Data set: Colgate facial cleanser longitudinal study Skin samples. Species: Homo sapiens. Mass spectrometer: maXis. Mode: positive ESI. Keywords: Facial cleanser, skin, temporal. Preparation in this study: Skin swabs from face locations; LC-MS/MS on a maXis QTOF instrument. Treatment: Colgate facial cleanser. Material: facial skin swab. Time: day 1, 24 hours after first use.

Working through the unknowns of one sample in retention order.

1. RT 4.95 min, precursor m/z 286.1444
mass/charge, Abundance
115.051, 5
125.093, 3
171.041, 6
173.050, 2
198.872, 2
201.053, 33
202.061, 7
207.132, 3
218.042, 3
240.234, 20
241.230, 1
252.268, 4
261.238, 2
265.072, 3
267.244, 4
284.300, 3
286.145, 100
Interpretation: Ion formula C17H20NO3+; adduct and structure open.

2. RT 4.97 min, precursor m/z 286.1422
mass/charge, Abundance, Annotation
111.081, 4, C7H11O+ loss of C10H9NO2
135.049, 9, 
171.047, 9, 
174.065, 4, 
184.170, 4, 
201.055, 56, C12H9O3+ loss of C5H11N
202.058, 8, 
240.232, 13, 
241.231, 10, 
243.222, 5, 
268.262, 3, 
269.212, 3, 
275.260, 4, 
286.144, 100, C17H20NO3+ precursor
Interpretation: Ion formula C17H20NO3+; adduct and structure open. Likely class: Benzodioxoles. This scan alone may not settle the call.

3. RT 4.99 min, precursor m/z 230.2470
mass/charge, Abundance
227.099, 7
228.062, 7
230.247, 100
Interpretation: Ion formula C14H32NO+; adduct and structure open. This scan alone may not settle the call.

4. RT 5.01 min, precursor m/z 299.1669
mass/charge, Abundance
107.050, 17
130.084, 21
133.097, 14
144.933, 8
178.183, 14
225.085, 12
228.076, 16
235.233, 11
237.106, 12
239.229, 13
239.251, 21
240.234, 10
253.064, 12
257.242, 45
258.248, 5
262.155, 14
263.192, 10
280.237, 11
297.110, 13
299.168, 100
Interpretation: Neutral losses: HCl to 263.192. Small ions: 107.050 C7H7O+.

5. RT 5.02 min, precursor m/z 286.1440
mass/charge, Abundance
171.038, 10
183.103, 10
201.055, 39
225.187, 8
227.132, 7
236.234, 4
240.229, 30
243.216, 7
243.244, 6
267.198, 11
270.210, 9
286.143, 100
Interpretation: Tentatively Piperine, O=C(C=CC=Cc1ccc2c(c1)OCO2)N1CCCCC1 (C17H19NO3, [M+H]+).

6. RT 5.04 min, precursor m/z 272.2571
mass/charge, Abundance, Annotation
156.177, 4, 
163.146, 4, 
179.142, 6, 
215.143, 4, 
225.233, 7, 
230.219, 9, 
236.234, 12, 
237.230, 5, 
241.240, 7, 
248.227, 9, 
254.246, 100, C16H32NO+ loss of H2O
255.249, 25, 
272.258, 18, C16H34NO2+ precursor
Interpretation: C16H34NO2+; most likely C16H33NO2 as [M+H]+. No structure assigned. This scan alone may not settle the call.
Structure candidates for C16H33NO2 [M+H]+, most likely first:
  0.14 3-dehydrohexadecasphinganine, CCCCCCCCCCCCCC(=O)C(N)CO
  0.86 something else

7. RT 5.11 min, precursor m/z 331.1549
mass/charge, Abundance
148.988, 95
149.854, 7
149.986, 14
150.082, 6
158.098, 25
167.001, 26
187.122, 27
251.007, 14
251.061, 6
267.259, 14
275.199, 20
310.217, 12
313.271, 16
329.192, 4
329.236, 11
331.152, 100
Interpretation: Tentative composition C14H28NaO5S+. This scan alone may not settle the call.

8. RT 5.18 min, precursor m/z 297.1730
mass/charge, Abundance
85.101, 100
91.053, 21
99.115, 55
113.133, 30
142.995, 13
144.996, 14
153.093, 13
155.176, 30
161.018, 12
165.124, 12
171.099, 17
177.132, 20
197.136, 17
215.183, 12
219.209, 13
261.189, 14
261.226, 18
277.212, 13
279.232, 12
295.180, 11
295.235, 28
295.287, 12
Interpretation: Small ions: 113.133 C8H17+, 85.101 C6H13+.

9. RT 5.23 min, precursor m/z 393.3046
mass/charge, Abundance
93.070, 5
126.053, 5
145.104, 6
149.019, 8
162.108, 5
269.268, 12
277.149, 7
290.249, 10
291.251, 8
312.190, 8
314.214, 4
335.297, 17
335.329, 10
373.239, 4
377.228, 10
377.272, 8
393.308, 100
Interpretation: Tentative composition C21H42N2NaO3+. This scan alone may not settle the call.

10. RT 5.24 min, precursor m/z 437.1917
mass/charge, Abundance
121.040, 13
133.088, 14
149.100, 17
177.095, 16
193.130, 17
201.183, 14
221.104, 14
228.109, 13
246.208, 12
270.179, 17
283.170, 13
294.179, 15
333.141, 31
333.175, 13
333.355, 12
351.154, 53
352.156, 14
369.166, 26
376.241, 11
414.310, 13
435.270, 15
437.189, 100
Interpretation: Tentative composition C24H30NaO6+. This scan alone may not settle the call.

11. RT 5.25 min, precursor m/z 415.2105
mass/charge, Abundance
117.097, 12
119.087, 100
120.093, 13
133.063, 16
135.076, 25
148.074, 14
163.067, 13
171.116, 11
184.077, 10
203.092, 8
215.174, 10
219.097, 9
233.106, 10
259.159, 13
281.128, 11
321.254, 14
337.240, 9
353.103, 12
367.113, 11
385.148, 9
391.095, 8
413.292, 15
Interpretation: C24H31O6+; most likely C24H30O6 as [M+H]+. No structure assigned. Much of the strong signal is not assigned to this ion.

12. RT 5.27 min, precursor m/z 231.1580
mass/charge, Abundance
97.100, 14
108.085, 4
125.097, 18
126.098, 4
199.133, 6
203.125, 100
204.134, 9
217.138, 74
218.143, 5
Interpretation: Tentative composition C12H23O4+. This scan alone may not settle the call. Much of the strong signal is not assigned to this ion.

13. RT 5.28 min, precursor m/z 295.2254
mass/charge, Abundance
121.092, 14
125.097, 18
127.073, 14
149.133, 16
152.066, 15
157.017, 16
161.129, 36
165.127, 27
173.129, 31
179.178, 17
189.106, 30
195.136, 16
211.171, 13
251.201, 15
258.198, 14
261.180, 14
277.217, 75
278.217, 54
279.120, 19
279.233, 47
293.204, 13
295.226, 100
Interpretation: Ion formula C18H31O3+; adduct and structure open.

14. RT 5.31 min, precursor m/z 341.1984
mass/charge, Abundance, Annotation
85.099, 13, 
99.117, 7, C7H15+
105.035, 6, 
107.070, 100, C4H11O3+
107.144, 6, 
109.080, 6, 
135.118, 10, 
163.077, 24, C7H15O2S+ loss of C8H18O4
164.082, 4, 
187.028, 19, C4H11O6S+ loss of C11H22
198.149, 6, 
209.088, 6, 
211.098, 5, C8H19O4S+ loss of C7H14O2
225.143, 5, 
235.060, 5, 
235.132, 5, 
240.233, 13, 
261.245, 4, 
262.246, 6, 
299.161, 6, 
305.210, 5, 
322.241, 5, 
Interpretation: [M+H]+ of C15H32O6S; a weak lead is 2-(2-undecoxyethoxy)ethyl hydrogen sulfate, CCCCCCCCCCCOCCOCCOS(=O)(=O)O or something close to it. This scan alone may not settle the call.
Structure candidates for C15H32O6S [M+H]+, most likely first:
  0.54 2-(2-undecoxyethoxy)ethyl hydrogen sulfate, CCCCCCCCCCCOCCOCCOS(=O)(=O)O
  0.46 something else

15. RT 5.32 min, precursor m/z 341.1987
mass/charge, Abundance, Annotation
85.104, 4, 
107.071, 100, C4H11O3+
108.078, 7, 
187.031, 23, 
261.242, 20, C15H33O3+ loss of SO3
Interpretation: [M+H]+ of C15H32O6S; a weak lead is 2-(2-undecoxyethoxy)ethyl hydrogen sulfate, CCCCCCCCCCCOCCOCCOS(=O)(=O)O or something close to it. Likely class: Organic sulfuric acids and derivatives. This scan alone may not settle the call.
Structure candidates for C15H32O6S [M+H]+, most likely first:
  0.59 2-(2-undecoxyethoxy)ethyl hydrogen sulfate, CCCCCCCCCCCOCCOCCOS(=O)(=O)O
  0.41 something else

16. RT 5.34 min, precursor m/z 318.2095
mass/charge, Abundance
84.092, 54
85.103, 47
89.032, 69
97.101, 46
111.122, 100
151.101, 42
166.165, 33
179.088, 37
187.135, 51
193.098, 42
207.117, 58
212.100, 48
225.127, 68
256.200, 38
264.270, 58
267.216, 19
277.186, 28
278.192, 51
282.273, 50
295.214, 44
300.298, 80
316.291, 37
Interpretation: Tentative composition C16H32NO3S+. This scan alone may not settle the call. Much of the strong signal is not assigned to this ion.

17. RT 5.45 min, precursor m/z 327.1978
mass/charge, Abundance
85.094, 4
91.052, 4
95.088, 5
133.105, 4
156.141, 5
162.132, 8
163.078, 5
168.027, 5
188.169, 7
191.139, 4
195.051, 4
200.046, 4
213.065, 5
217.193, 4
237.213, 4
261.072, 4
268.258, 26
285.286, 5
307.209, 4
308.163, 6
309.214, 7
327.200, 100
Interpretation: Tentative composition C18H31O3S+. This scan alone may not settle the call.

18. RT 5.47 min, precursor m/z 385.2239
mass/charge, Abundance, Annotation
89.059, 6, C4H9O2+
133.086, 9, C6H13O3+
151.098, 33, 
282.283, 7, 
305.268, 100, C17H37O4+ loss of SO3
306.272, 10, 
Interpretation: [M+H]+ of C17H36O7S; a weak lead is 2-[2-(2-undecoxyethoxy)ethoxy]ethyl hydrogen sulfate, CCCCCCCCCCCOCCOCCOCCOS(=O)(=O)O or something close to it. Likely class: Organic sulfuric acids and derivatives. This scan alone may not settle the call.
Structure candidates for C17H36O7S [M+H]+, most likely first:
  0.62 2-[2-(2-undecoxyethoxy)ethoxy]ethyl hydrogen sulfate, CCCCCCCCCCCOCCOCCOCCOS(=O)(=O)O
  0.38 something else

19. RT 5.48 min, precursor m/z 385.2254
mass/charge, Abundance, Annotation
133.082, 8, 
151.094, 45, 
305.268, 100, C17H37O4+ loss of SO3
306.272, 18, 
Interpretation: [M+H]+ of C17H36O7S; a weak lead is 2-[2-(2-undecoxyethoxy)ethoxy]ethyl hydrogen sulfate, CCCCCCCCCCCOCCOCCOCCOS(=O)(=O)O or something close to it. This scan alone may not settle the call.
Structure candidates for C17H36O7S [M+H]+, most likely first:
  0.62 2-[2-(2-undecoxyethoxy)ethoxy]ethyl hydrogen sulfate, CCCCCCCCCCCOCCOCCOCCOS(=O)(=O)O
  0.38 something else

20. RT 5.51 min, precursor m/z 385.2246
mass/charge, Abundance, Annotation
133.085, 6, C6H13O3+
151.097, 36, C6H15O4+
305.268, 100, C17H37O4+ loss of SO3
306.272, 20, 
Interpretation: [M+H]+ of C17H36O7S; a weak lead is 2-[2-(2-undecoxyethoxy)ethoxy]ethyl hydrogen sulfate, CCCCCCCCCCCOCCOCCOCCOS(=O)(=O)O or something close to it. Likely class: Organic sulfuric acids and derivatives.
Structure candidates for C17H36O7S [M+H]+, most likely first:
  0.62 2-[2-(2-undecoxyethoxy)ethoxy]ethyl hydrogen sulfate, CCCCCCCCCCCOCCOCCOCCOS(=O)(=O)O
  0.38 something else

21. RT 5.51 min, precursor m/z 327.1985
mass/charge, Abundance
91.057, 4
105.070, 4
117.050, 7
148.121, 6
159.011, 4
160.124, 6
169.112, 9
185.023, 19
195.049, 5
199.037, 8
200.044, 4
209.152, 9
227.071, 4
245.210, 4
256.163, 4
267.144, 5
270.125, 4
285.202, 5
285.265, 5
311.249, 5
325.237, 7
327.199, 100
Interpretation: Tentative composition C18H31O3S+. This scan alone may not settle the call.

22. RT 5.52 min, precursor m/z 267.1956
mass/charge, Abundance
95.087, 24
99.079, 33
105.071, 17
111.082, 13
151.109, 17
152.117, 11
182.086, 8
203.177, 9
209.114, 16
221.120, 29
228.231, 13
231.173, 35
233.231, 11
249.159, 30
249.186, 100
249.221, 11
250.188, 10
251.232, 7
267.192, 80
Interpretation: Neutral losses: H2O to 249.186, 2 H2O to 231.173. Tentative formulas, best first: C16H27O3+ 0.91. The first would be C16H26O3 as [M+H]+. If C16H27O3+: assigned ions: 249.186 C16H25O2+, 231.173 C16H23O+, 111.082 C7H11O+, 99.079 C6H11O+, 95.087 C7H11+.
